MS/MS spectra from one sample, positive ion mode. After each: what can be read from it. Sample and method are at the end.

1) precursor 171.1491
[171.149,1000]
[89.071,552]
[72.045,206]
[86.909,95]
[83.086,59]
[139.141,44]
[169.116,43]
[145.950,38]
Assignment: Likely formula C9H18N2O ([M+H]+, ion C9H19N2O+). Eluted at 83 s.
Annotated peaks: 171.149 C9H19N2O+ precursor | 89.071 C3H9N2O+ loss of C6H10 | 83.086 C6H11+ loss of C3H8N2O | 72.045 C3H6NO+ loss of C6H13N
Candidates for C9H18N2O [M+H]+, with the chance of each: 3-Cyclohexyl-1,1-dimethylurea, CN(C)C(=O)NC1CCCCC1 (27%) | something else (73%)

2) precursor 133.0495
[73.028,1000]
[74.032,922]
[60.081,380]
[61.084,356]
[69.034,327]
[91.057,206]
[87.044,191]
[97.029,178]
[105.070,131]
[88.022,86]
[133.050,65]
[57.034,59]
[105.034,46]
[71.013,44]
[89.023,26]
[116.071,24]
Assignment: Ion formula C5H9O4+; adduct and structure open. Eluted at 102 s.

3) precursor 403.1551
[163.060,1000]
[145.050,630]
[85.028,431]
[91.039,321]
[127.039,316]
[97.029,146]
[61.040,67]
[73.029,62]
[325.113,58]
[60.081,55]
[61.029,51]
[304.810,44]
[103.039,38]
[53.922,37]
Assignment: Small ions: 163.060 C6H11O5+, 145.050 C6H9O4+, 127.039 C6H7O3+, 97.029 C5H5O2+, 91.039 C3H7O3+, 85.028 C4H5O2+, 73.029 C3H5O2+, 61.029 C2H5O2+, 60.081 C3H10N+. Formula: undetermined. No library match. Eluted at 105 s.

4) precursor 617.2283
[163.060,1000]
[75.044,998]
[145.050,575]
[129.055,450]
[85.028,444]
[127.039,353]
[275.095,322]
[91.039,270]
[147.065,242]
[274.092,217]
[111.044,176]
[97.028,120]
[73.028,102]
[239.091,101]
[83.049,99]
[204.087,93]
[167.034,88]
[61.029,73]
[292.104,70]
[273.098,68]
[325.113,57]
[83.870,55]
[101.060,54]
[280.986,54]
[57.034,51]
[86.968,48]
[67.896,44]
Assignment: [M+H-H2O]+ of C24H42O19; a weak lead is difucosyllactose, CC1OC(OC2C(OC3C(CO)OC(O)C(O)C3OC3OC(C)C(O)C(O)C3O)OC(CO)C(O)C2O)C(O)C(O)C1O or something close to it. Eluted at 119 s.
Annotated peaks: 325.113 C12H21O10+ | 273.098 C12H17O7+ | 239.091 C12H15O5+ | 167.034 C8H7O4+ | 163.060 C6H11O5+ | 147.065 C6H11O4+ | 145.050 C6H9O4+ | 129.055 C6H9O3+ | 127.039 C6H7O3+ | 111.044 C6H7O2+ | 101.060 C5H9O2+ | 97.028 C5H5O2+ | 91.039 C3H7O3+ | 85.028 C4H5O2+ | 83.049 C5H7O+ | 75.044 C3H7O2+ | 73.028 C3H5O2+ | 61.029 C2H5O2+ | 57.034 C3H5O+

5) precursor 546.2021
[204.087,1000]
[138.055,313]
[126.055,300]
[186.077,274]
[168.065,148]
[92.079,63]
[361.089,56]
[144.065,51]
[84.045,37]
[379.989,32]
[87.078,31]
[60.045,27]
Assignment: [M+H]+ of C20H35NO16; a weak lead is beta-Galp-(1->4)-Glcp-(1->3)-GalpNAc, CC(=O)NC1C(O)OC(CO)C(O)C1OC1OC(CO)C(OC2OC(CO)C(O)C(O)C2O)C(O)C1O or something close to it. Class: Organooxygen compounds. Eluted at 124 s.
Annotated peaks: 204.087 C8H14NO5+ | 186.077 C8H12NO4+ | 168.065 C8H10NO3+ | 144.065 C6H10NO3+ | 138.055 C7H8NO2+ | 126.055 C6H8NO2+

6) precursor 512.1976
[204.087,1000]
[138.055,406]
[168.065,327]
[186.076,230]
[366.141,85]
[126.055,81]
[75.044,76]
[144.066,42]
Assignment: [M+H-H2O]+ of C20H35NO15; a weak lead is globo-H, CC(=O)NC1C(O)OC(CO)C(O)C1OC1OC(CO)C(O)C(O)C1OC1OC(C)C(O)C(O)C1O or something close to it. Class: Organooxygen compounds. Eluted at 124 s.
Annotated peaks: 204.087 C8H14NO5+ | 186.076 C8H12NO4+ | 168.065 C8H10NO3+ | 144.066 C6H10NO3+ | 138.055 C7H8NO2+ | 126.055 C6H8NO2+ | 75.044 C3H7O2+
Candidates for C20H35NO15 [M+H-H2O]+, with the chance of each: globo-H, CC(=O)NC1C(O)OC(CO)C(O)C1OC1OC(CO)C(O)C(O)C1OC1OC(C)C(O)C(O)C1O (31%) | Glycan Le-X Trisaccharide, CC(=O)NC1C(O)OC(CO)C(OC2OC(CO)C(O)C(O)C2O)C1OC1OC(C)C(O)C(O)C1O (8%) | Glycan Le-A Trisaccharide, CC(=O)NC1C(O)OC(CO)C(OC2OC(C)C(O)C(O)C2O)C1OC1OC(CO)C(O)C(O)C1O (6%) | something else (55%)

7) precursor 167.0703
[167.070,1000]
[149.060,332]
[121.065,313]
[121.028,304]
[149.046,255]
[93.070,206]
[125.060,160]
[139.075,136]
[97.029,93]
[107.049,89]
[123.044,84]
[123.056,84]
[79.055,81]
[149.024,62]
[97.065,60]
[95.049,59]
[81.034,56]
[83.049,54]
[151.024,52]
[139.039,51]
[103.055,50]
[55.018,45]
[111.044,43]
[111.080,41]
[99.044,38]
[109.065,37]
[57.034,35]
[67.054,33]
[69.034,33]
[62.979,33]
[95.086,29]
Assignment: Ion formula C9H11O3+; adduct and structure open. A better scan would help confirm this. Eluted at 124 s.
Annotated peaks: 167.070 C9H11O3+ precursor | 149.060 C9H9O2+ loss of H2O | 139.075 C8H11O2+ loss of CO | 139.039 C7H7O3+ loss of C2H4 | 125.060 C7H9O2+ loss of C2H2O | 123.044 C7H7O2+ loss of C2H4O | 121.065 C8H9O+ loss of CH2O2 | 121.028 C7H5O2+ loss of C2H6O | 111.080 C7H11O+ loss of C2O2 | 111.044 C6H7O2+ loss of C3H4O | 109.065 C7H9O+ loss of C2H2O2 | 107.049 C7H7O+ loss of C2H4O2 | 103.055 C8H7+ loss of CH2O2 + H2O | 99.044 C5H7O2+ loss of C4H4O | 97.065 C6H9O+ loss of C3H2O2 | 97.029 C5H5O2+ loss of C4H6O | 95.086 C7H11+ loss of C2O3 | 95.049 C6H7O+ loss of C3H4O2 | 93.070 C7H9+ loss of C2H2O3 | 83.049 C5H7O+ loss of C4H4O2 | 81.034 C5H5O+ loss of C4H6O2 | 79.055 C6H7+ loss of C3H4O3 | 69.034 C4H5O+ loss of C5H6O2 | 67.054 C5H7+ | 57.034 C3H5O+ | 55.018 C3H3O+

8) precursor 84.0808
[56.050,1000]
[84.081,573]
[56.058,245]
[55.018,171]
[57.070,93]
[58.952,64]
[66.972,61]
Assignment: Likely formula C5H9N ([M+H]+, ion C5H10N+). A better scan would help confirm this. Eluted at 125 s.
Annotated peaks: 84.081 C5H10N+ precursor | 57.070 C4H9+ loss of HCN | 56.050 C3H6N+ loss of C2H4
Candidates for C5H9N [M+H]+, with the chance of each: Pentanenitrile, CCCCC#N (37%) | 2-methyl-1-pyrroline, CC1=NCCC1 (8%) | 1,2,3,6-Tetrahydropyridine, C1=CCNCC1 (6%) | something else (49%)

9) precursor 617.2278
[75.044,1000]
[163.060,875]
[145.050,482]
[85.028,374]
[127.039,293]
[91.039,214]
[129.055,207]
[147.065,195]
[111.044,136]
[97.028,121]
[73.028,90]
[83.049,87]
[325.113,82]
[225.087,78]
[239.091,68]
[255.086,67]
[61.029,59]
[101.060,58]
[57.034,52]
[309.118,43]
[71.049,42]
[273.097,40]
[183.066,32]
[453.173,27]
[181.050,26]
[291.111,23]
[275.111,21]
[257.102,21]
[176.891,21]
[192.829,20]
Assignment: [M+H-H2O]+ of C24H42O19; a weak lead is difucosyllactose, CC1OC(OC2C(OC3C(CO)OC(O)C(O)C3OC3OC(C)C(O)C(O)C3O)OC(CO)C(O)C2O)C(O)C(O)C1O or something close to it. Eluted at 130 s.
Annotated peaks: 325.113 C12H21O10+ | 309.118 C12H21O9+ | 255.086 C12H15O6+ | 239.091 C12H15O5+ | 163.060 C6H11O5+ | 147.065 C6H11O4+ | 145.050 C6H9O4+ | 129.055 C6H9O3+ | 127.039 C6H7O3+ | 111.044 C6H7O2+ | 101.060 C5H9O2+ | 97.028 C5H5O2+ | 91.039 C3H7O3+ | 85.028 C4H5O2+ | 83.049 C5H7O+ | 75.044 C3H7O2+ | 73.028 C3H5O2+ | 71.049 C4H7O+ | 61.029 C2H5O2+ | 57.034 C3H5O+

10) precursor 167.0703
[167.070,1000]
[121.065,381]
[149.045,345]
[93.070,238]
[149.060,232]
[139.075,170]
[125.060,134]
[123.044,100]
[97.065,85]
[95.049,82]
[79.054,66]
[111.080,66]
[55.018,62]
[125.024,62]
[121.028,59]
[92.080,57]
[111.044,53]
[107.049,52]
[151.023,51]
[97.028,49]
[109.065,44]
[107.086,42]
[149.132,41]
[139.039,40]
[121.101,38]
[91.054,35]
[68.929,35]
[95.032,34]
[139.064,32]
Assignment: Likely formula C9H10O3 ([M+H]+, ion C9H11O3+). Eluted at 132 s.
Annotated peaks: 167.070 C9H11O3+ precursor | 149.060 C9H9O2+ loss of H2O | 139.075 C8H11O2+ loss of CO | 139.039 C7H7O3+ loss of C2H4 | 125.060 C7H9O2+ loss of C2H2O | 125.024 C6H5O3+ loss of C3H6 | 123.044 C7H7O2+ loss of C2H4O | 121.065 C8H9O+ loss of CH2O2 | 121.028 C7H5O2+ loss of C2H6O | 111.080 C7H11O+ loss of C2O2 | 111.044 C6H7O2+ loss of C3H4O | 109.065 C7H9O+ loss of C2H2O2 | 107.049 C7H7O+ loss of C2H4O2 | 97.065 C6H9O+ loss of C3H2O2 | 97.028 C5H5O2+ loss of C4H6O | 95.049 C6H7O+ loss of C3H4O2 | 93.070 C7H9+ loss of C2H2O3 | 91.054 C7H7+ loss of C2H4O3 | 79.054 C6H7+ loss of C3H4O3 | 55.018 C3H3O+

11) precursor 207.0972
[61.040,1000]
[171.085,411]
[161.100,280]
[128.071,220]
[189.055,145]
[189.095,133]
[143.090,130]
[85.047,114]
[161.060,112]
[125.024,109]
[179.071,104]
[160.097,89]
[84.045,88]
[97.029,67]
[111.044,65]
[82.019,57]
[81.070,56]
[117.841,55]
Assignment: Losses from the precursor: C6H10O4 to 61.040. Small ions: 160.097 C7H14NO3+, 128.071 C6H10NO2+, 84.045 C4H6NO+, 81.070 C6H9+. Formula: undetermined. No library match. Eluted at 137 s.

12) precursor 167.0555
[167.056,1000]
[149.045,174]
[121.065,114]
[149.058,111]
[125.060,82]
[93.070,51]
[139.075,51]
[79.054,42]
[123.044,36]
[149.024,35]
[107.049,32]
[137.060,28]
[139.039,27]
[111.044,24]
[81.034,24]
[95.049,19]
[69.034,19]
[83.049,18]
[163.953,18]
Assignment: Tentative composition C5H11O6+. A better scan would help confirm this. Eluted at 138 s.

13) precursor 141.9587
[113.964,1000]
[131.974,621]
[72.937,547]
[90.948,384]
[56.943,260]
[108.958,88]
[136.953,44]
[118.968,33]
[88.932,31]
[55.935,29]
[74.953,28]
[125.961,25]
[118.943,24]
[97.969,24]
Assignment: Likely inorganic or metal-containing ion. Eluted at 139 s.

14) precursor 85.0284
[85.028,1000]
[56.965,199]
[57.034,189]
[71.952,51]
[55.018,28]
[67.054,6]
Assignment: Likely formula C4H4O2 ([M+H]+, ion C4H5O2+). Eluted at 143 s.

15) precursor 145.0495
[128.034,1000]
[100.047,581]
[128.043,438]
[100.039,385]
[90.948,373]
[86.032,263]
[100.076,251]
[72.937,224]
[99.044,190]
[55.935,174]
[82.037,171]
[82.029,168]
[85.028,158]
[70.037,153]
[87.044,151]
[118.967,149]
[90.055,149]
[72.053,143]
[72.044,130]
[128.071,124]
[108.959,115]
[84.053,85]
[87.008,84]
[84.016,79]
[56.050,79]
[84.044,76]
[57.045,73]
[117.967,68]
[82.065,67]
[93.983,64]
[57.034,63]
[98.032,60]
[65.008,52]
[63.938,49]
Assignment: Ion formula C6H9O4+; adduct and structure open. Much of the strong signal is not assigned to this ion. Eluted at 143 s.

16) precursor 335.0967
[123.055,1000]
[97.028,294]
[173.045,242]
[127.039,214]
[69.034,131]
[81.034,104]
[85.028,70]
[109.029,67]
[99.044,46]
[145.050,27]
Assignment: Losses from the precursor: C6H10O5 to 173.045. Small ions: 173.045 C7H9O5+, 127.039 C6H7O3+, 123.055 C6H7N2O+, 109.029 C6H5O2+, 97.028 C5H5O2+, 85.028 C4H5O2+, 81.034 C5H5O+, 69.034 C4H5O+. Candidate ion formulas, none certain: C10H21N2NaO7P+ (100% of fragment height). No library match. Eluted at 144 s.

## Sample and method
Organism or sample type: Homo sapiens
Method: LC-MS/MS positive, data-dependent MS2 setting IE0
Material: breast milk
Data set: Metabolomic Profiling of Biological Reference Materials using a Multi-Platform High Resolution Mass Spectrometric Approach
